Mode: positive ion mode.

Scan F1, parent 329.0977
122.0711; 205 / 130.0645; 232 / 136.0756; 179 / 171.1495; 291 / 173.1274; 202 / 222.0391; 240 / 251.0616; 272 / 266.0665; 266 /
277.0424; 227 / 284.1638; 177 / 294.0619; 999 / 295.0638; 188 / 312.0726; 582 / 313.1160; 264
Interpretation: Mass differences fit NH3 to 312.0726, H2O + NH3 to 294.0619. Ranked ion formulas (unconfirmed): C14H21N2O3S2+ (score 0.40, explains 73%); C17H17N2O3S+ (score 0.11, explains 77%). RT = 192 s

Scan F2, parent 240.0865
106.0647; 137 <C7H8N+> / 107.0382; 220 / 132.9893; 113 / 134.0610; 253 <C8H8NO+> / 135.0314; 999 / 136.0398; 147 <C7H6NO2+> / 141.0719; 107 / 153.0409; 232 /
154.0433; 104 / 162.0551; 641 <C9H8NO2+> / 162.0897; 126 / 163.0583; 152 / 180.0642; 223 <C9H10NO3+> / 197.0173; 147
Interpretation: Tentative composition C11H14NO5+. RT = 206 s

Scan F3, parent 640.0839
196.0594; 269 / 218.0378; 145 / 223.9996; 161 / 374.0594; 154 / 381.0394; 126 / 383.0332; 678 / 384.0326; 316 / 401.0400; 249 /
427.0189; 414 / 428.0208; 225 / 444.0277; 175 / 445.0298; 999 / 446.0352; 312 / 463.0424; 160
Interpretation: Ranked ion formulas (unconfirmed): C18H26NO24+ (score 0.09, explains 100%). RT = 130 s

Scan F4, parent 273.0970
131.0630; 136 / 158.0721; 267 <C9H8N3+> / 159.0554; 71 <C9H7N2O+> / 169.0397; 107 / 171.0551; 79 <C10H7N2O+> / 171.0809; 55 / 186.0655; 270 <C10H8N3O+> / 187.0508; 89 <C10H7N2O2+> /
202.0626; 77 <C10H8N3O2+> / 211.0938; 70 / 214.0604; 347 <C11H8N3O2+> / 246.0514; 74 / 255.0878; 999 <C13H11N4O2+> / 256.0897; 159
Interpretation: C13H13N4O3+; most likely C13H12N4O3 as [M+H]+. No structure assigned. RT = 192 s

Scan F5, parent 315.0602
78.9018; 139 / 129.1006; 137 / 167.0678; 151 / 168.0702; 174 / 169.0604; 146 / 203.0039; 140 / 209.0840; 142 / 235.0488; 242 /
245.0664; 153 / 251.0467; 175 / 279.0379; 999 / 280.0422; 172 / 281.1268; 210 / 297.0535; 744 <C15H9N2O5+>
Interpretation: Tentative composition C15H11N2O6+. RT = 169 s

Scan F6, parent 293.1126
97.9931; 100 / 115.9575; 253 / 133.9741; 108 / 136.0741; 100 / 174.0546; 95 <C10H8NO2+> / 212.0712; 92 <C13H10NO2+> / 214.0890; 94 <C13H12NO2+> / 225.1525; 90 /
230.0818; 83 <C13H12NO3+> / 258.0756; 999 <C14H12NO4+> / 259.0768; 199 / 275.1032; 346 <C14H15N2O4+> / 276.0869; 131 <C14H14NO5+> / 293.1143; 126 <precursor>
Interpretation: Tentative composition C14H17N2O5+. RT = 201 s

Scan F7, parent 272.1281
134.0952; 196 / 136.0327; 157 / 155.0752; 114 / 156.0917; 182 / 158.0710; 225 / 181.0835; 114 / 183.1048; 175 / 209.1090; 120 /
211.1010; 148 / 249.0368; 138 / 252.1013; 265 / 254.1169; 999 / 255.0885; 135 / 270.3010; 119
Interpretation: C16H18NO3+; most likely C16H17NO3 as [M+H]+. No structure assigned. RT = 207 s

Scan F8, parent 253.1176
100.0788; 78 / 124.0890; 78 / 133.9722; 83 / 134.0244; 109 <C7H4NO2+> / 136.0408; 276 <C7H6NO2+> / 144.0552; 70 / 152.0373; 113 / 162.0195; 100 /
185.9249; 77 / 218.0793; 999 <C12H12NO3+> / 219.0866; 257 / 220.0846; 95 / 221.0625; 94 / 236.0924; 160 <C12H14NO4+>
Interpretation: Tentative composition C12H17N2O4+. RT = 42 s

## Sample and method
Organism: Homo sapiens
MS platform: maXis
Study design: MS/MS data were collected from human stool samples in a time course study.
Material: stool
Method: maXis instrument, MS/MS
Dataset: Human Stool Study from Human Stool
Tags: Human, Time Course, Stool
